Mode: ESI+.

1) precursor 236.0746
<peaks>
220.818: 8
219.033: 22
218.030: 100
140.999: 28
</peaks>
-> Tentative composition C12H14NO2S+. Much of the strong signal is not assigned to this ion. RT 21.0 min.

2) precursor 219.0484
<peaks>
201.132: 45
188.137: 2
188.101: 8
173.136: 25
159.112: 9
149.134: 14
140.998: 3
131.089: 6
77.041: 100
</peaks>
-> Tentative composition C12H11O2S+. RT 21.3 min.

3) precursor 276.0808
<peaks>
276.079: 100 "C13H14N3O2S+ precursor"
258.071: 27 "C13H12N3OS+ (loss of H2O)"
245.121: 2
245.051: 3
244.051: 49 "C12H10N3OS+ (loss of CH4O)"
242.041: 12
226.008: 9
217.034: 4 "C12H9O2S+ (loss of CH5N3)"
216.045: 3
213.047: 8 "C12H9N2S+ (loss of CH5NO2)"
210.257: 2
210.122: 2
210.066: 13 "C12H8N3O+ (loss of CH6OS)"
204.056: 2
202.159: 2
200.020: 5
198.061: 4
192.026: 17
188.038: 3
145.070: 6
87.040: 16
</peaks>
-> Likely Collismycin A, COc1cc(-c2ccccn2)nc(C=NO)c1SC (C13H13N3O2S, [M+H]+). (p = 0.82). RT 21.4 min.
Possible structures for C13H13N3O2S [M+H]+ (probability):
Collismycin A, COc1cc(-c2ccccn2)nc(C=NO)c1SC 82%
none of these 18%

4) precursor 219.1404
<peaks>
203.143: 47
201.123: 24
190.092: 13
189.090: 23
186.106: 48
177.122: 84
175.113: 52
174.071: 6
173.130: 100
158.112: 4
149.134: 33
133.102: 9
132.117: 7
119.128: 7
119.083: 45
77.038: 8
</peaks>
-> Low-mass fragments fit 149.134 C11H17+, 119.128 C4H15N4+. RT 21.4 min.

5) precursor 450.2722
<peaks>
397.212: 20
285.106: 4
245.136: 21 "C12H21O5+"
227.127: 22 "C12H19O4+"
204.072: 5
171.096: 47
143.097: 10
125.095: 100 "C8H13O+"
107.081: 8
97.104: 4
83.084: 19 "C6H11+"
79.085: 4
55.056: 52 "C4H7+"
</peaks>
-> Tentative composition C21H40NO9+. RT 21.5 min.

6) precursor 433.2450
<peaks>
414.777: 2
245.139: 34 "C12H21O5+"
227.129: 84 "C12H19O4+"
221.125: 12
171.069: 8
143.105: 12 "C8H15O2+"
125.098: 100 "C8H13O+"
121.101: 7 "C9H13+"
107.085: 3
105.072: 5 "C8H9+"
98.030: 4
97.100: 57 "C7H13+"
93.067: 2
83.049: 8 "C5H7O+"
67.051: 14
57.035: 7
55.053: 29 "C4H7+"
</peaks>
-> Tentative composition C21H37O9+. RT 21.5 min.

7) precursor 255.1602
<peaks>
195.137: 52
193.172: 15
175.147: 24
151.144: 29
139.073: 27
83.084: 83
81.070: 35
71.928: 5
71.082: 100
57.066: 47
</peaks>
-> Neutral losses: C2H4O2 to 195.137. Low-mass fragments fit 83.084 C6H11+. RT 21.8 min.

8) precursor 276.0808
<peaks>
276.080: 32 "C13H14N3O2S+ precursor"
258.839: 2
258.078: 9
244.054: 100 "C12H10N3OS+ (loss of CH4O)"
243.049: 12
234.047: 4
233.066: 7
231.063: 9
225.081: 4
217.048: 4
216.042: 7
212.098: 4
210.056: 15
202.079: 6
187.043: 3
184.054: 3
</peaks>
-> Likely Collismycin A, COc1cc(-c2ccccn2)nc(C=NO)c1SC (C13H13N3O2S, [M+H]+). (p = 0.81). RT 21.8 min.
Possible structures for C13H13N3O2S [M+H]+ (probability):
Collismycin A, COc1cc(-c2ccccn2)nc(C=NO)c1SC 81%
none of these 19%

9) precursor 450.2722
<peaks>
413.233: 2
379.208: 11 "C21H31O6+ (loss of H9NO3)"
374.120: 8
313.129: 16
245.135: 48 "C19H17+"
227.885: 2
227.246: 3
227.128: 46 "C12H19O4+"
171.102: 100 "C9H15O3+"
153.090: 14 "C9H13O2+"
150.022: 4
143.104: 6
135.076: 27
125.097: 75 "C8H13O+"
97.101: 57 "C7H13+"
83.087: 34 "C6H11+"
81.067: 11
69.064: 7
</peaks>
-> Tentative composition C21H40NO9+. RT 21.9 min.

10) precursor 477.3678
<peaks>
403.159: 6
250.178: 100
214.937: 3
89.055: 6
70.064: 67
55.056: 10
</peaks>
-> Low-mass fragments fit 70.064 C4H8N+, 55.056 C4H7+. Tentative formulas, best first: C28H49N2O4+, score 0.28. RT 21.9 min.

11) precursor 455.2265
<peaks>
455.228: 90 "C21H36NaO9+ precursor"
277.138: 11 "C14H22NaO4+"
228.187: 7
210.179: 12
193.157: 100
175.197: 8
175.152: 21
151.147: 7
133.100: 10
119.081: 12
111.123: 29
97.101: 65 "C7H13+"
83.086: 31 "C6H11+"
58.065: 36
55.056: 81
</peaks>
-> Tentative composition C21H36NaO9+. RT 21.9 min.

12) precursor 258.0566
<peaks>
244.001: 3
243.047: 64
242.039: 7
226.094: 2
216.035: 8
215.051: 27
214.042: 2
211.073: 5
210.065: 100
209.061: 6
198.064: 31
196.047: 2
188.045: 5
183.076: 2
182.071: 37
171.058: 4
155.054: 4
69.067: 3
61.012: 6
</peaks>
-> Neutral losses: HNCO to 215.051. Tentative formulas, best first: C14H12NO2S+, score 0.13. RT 22.3 min.

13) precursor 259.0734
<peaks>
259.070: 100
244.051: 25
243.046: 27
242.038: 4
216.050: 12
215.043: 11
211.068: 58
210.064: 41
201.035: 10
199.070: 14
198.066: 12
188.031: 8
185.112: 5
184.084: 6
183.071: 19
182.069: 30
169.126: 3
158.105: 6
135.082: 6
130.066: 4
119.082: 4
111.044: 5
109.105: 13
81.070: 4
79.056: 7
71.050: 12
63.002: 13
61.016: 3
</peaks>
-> Likely formula C13H11N3OS ([M+H]+, ion C13H12N3OS+). What was isolated is the M+1 isotope of that ion. (p = 0.87). RT 22.4 min.

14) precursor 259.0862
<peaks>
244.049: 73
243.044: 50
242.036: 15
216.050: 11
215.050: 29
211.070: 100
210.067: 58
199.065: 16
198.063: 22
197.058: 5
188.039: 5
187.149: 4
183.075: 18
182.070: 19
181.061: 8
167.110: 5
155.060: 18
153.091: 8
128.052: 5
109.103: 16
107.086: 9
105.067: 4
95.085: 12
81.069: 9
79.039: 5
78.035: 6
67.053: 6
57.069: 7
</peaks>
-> Neutral losses: C2H4O2 to 199.065. Low-mass fragments fit 107.086 C8H11+, 57.069 C4H9+. RT 22.5 min.

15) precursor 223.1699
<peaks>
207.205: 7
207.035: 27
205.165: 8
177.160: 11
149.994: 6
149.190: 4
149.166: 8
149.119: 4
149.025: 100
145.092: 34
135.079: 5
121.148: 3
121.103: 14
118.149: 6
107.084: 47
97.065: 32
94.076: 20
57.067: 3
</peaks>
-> Tentative composition C14H23O2+. This ion alone may not settle the call. Much of the strong signal is not assigned to this ion. RT 22.5 min.

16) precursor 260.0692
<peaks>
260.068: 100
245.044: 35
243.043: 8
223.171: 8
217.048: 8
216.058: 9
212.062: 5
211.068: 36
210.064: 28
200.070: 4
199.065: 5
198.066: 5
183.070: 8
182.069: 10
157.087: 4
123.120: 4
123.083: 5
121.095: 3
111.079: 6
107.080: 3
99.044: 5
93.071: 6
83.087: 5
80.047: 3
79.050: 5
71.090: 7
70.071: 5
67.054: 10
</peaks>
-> Neutral losses: NH3 to 243.043. Tentative formulas, best first: C9H14N3O4S+, score 0.58. Top candidate: [M+H]+ of C9H13N3O4S. Assuming C9H14N3O4S+: peaks explained: 243.043 C9H11N2O4S+, 211.068 C9H11N2O4+, 157.087 C8H13O3+, 111.079 C7H11O+, 107.080 C3H11N2O2+, 99.044 C5H7O2+, 93.071 C7H9+, 67.054 C5H7+. RT 22.6 min.

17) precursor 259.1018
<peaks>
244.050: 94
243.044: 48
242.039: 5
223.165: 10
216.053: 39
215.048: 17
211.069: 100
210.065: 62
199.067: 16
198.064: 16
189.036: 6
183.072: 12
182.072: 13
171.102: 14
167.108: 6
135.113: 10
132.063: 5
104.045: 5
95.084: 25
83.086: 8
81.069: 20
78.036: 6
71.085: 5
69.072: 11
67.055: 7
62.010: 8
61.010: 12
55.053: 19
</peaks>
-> Low-mass fragments fit 83.086 C6H11+, 67.055 C5H7+, 55.053 C4H7+. RT 22.7 min.

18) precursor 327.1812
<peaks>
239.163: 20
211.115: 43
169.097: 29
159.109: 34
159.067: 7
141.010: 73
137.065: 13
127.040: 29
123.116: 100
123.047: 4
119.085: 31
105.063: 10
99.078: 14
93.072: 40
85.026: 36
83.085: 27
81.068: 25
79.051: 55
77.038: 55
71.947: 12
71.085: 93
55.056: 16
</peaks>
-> Low-mass fragments fit 83.085 C6H11+, 71.085 C5H11+, 55.056 C4H7+. RT 22.7 min.

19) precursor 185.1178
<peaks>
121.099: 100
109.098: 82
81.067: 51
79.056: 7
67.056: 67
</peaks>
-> Likely formula C10H16O3 ([M+H]+, ion C10H17O3+). Much of the strong signal is not assigned to this ion. RT 22.9 min.

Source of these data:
Organism: Nocardia sp.
MS platform: 6530A Q-TOF LC/MS
Study design: Extracts of environmental Streptomyces and Nocardia actinobacterial isolates from Mexico were profiled by LC-MS/MS for natural products discovery. The design is a survey of isolates without treatment groups.
Preparation in this study: Bacterial extracts at 300 ng/uL, 2 uL injection, reverse phase C18 LC, positive electrospray ionization on an Agilent 6530A Q-TOF.
Run details: strain: CC227C; latitude and longitude as deposited: 26.59 N, 102.03 W
Project: Mexican Actinobacterial Isolates
Repository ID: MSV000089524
